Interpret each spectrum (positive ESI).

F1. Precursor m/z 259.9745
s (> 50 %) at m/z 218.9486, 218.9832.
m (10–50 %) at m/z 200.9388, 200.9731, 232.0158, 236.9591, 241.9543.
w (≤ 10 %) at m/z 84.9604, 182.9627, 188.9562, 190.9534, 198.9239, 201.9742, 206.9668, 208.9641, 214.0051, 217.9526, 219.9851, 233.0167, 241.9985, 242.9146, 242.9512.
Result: Likely inorganic or metal-containing ion. RT 1.2 min.

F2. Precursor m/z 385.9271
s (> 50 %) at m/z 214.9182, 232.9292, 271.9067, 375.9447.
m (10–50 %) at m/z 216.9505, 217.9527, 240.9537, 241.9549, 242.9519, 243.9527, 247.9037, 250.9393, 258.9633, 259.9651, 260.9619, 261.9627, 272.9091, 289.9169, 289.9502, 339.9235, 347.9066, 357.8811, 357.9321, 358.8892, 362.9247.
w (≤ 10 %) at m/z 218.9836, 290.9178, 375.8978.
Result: Likely inorganic or metal-containing ion. RT 1.2 min.

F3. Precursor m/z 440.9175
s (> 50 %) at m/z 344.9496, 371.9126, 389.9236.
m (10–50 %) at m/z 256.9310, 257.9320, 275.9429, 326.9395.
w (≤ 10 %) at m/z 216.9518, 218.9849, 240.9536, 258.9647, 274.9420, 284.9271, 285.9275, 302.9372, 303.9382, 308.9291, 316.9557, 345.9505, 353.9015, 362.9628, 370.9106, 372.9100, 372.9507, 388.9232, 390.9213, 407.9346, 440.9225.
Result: Likely inorganic or metal-containing ion. RT 1.2 min.

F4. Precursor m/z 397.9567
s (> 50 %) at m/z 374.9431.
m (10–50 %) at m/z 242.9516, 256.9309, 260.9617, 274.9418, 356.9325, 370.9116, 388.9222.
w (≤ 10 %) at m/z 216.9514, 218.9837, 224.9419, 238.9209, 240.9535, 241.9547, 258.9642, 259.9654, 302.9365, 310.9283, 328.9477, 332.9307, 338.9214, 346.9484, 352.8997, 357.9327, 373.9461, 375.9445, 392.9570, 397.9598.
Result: Likely inorganic or metal-containing ion. RT 1.3 min.

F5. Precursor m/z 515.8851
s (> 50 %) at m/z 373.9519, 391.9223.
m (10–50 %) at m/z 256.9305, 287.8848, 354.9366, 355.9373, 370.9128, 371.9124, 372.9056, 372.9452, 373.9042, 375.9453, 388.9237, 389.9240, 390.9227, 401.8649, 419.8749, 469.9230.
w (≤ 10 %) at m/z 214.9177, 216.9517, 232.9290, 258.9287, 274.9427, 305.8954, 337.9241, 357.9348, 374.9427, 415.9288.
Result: Likely inorganic or metal-containing ion. RT 1.3 min.

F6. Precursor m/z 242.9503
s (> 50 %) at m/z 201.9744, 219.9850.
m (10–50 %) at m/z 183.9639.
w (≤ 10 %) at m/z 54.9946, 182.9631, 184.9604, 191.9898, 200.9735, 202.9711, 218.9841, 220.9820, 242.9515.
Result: Likely inorganic or metal-containing ion. RT 1.3 min.

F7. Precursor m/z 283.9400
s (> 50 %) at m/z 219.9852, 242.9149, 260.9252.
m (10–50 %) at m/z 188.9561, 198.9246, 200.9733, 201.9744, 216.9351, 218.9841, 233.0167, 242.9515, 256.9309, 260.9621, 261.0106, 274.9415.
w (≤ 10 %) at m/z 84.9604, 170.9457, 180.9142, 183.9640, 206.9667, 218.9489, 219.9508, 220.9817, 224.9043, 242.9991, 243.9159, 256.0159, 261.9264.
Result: Tentative composition C6H7BrNO7+. Some main peaks are unassigned, so the spectrum may be mixed. RT 1.3 min.

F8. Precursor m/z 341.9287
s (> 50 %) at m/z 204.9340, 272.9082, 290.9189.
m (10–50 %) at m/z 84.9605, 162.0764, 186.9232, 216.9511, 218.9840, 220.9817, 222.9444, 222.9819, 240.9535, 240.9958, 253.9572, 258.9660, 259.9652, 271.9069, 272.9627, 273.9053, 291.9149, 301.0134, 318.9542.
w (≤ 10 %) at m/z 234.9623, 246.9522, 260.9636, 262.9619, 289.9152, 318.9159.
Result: Likely inorganic or metal-containing ion. RT 1.3 min.

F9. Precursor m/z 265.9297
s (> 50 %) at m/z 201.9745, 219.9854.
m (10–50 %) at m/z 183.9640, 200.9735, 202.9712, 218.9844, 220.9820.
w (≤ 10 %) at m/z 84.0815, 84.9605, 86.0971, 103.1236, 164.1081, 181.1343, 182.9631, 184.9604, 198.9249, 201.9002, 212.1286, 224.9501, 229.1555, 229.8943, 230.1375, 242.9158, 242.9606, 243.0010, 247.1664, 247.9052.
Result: Likely inorganic or metal-containing ion. RT 1.3 min.

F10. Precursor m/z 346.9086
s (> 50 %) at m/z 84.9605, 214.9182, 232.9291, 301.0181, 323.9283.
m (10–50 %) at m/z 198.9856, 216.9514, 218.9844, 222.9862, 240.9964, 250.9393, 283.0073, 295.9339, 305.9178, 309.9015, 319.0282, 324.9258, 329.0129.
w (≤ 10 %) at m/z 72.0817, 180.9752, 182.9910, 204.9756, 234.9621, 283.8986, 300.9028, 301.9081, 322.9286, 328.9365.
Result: Likely inorganic or metal-containing ion. RT 1.3 min.

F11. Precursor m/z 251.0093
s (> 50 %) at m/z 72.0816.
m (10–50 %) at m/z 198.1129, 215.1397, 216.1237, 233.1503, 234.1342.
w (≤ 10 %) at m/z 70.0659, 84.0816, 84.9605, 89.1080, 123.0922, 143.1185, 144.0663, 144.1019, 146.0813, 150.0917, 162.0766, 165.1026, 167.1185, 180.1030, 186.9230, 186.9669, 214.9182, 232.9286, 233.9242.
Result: No annotation. RT 1.3 min.

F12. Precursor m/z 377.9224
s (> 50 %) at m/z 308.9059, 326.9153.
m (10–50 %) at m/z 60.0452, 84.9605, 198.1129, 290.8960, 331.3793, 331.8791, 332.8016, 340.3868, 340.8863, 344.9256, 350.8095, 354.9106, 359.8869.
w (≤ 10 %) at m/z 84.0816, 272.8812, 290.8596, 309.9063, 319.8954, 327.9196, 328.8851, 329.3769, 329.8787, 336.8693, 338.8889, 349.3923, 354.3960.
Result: Likely inorganic or metal-containing ion. RT 1.3 min.

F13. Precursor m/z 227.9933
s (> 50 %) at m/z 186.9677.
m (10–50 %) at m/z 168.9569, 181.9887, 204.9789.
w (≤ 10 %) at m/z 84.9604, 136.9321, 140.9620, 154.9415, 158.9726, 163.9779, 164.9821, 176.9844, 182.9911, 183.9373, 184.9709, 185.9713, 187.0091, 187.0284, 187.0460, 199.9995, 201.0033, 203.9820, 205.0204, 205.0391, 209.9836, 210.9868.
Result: Likely inorganic or metal-containing ion. RT 1.3 min.

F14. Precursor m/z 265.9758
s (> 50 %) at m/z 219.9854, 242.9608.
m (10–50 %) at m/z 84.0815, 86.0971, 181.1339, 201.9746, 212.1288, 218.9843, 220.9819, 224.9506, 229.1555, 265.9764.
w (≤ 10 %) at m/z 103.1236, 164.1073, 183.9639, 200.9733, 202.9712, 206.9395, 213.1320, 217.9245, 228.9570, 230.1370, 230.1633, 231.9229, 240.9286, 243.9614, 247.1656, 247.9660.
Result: Likely inorganic or metal-containing ion. RT 1.3 min.

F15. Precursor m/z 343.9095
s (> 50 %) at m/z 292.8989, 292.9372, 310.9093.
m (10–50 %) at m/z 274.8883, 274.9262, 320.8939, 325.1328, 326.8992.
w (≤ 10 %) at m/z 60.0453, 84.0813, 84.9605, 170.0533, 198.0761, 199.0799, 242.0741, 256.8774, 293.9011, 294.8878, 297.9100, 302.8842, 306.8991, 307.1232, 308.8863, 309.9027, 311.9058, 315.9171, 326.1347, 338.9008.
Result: Likely inorganic or metal-containing ion. RT 1.3 min.

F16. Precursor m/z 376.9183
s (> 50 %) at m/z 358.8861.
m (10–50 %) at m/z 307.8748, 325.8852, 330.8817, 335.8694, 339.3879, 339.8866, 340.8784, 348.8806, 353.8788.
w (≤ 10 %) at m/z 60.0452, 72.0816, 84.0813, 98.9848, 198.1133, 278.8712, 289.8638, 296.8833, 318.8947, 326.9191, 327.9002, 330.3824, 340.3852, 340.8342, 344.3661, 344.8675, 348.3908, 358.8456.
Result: Likely inorganic or metal-containing ion. RT 1.3 min.

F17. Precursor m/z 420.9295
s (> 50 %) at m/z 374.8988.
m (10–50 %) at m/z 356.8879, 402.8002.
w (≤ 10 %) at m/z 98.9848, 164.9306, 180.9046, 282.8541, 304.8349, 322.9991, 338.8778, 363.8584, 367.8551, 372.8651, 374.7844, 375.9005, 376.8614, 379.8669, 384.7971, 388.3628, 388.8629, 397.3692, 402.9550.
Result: Likely inorganic or metal-containing ion. RT 1.3 min.

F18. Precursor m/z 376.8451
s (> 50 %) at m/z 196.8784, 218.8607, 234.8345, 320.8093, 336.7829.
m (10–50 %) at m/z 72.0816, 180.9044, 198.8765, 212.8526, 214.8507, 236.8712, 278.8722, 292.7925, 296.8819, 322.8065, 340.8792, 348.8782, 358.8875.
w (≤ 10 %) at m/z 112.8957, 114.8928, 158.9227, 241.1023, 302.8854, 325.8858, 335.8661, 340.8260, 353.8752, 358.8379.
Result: Likely inorganic or metal-containing ion. RT 1.4 min.

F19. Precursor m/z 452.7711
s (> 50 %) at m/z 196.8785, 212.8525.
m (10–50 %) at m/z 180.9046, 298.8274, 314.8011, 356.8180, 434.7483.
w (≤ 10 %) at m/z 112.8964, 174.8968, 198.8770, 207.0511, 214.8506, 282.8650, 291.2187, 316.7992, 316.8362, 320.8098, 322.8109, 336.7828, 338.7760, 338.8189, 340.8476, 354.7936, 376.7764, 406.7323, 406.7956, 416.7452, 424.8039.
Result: Likely inorganic or metal-containing ion. RT 1.4 min.

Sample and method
Source given for the study: cereal vinegar sediment (food)
MS platform: Q Exactive HF-X
Extract: 80% methanol
Material: cereal vinegar sediment
Method: positive mode, HSS T3, Q Exactive HF-X
Dataset: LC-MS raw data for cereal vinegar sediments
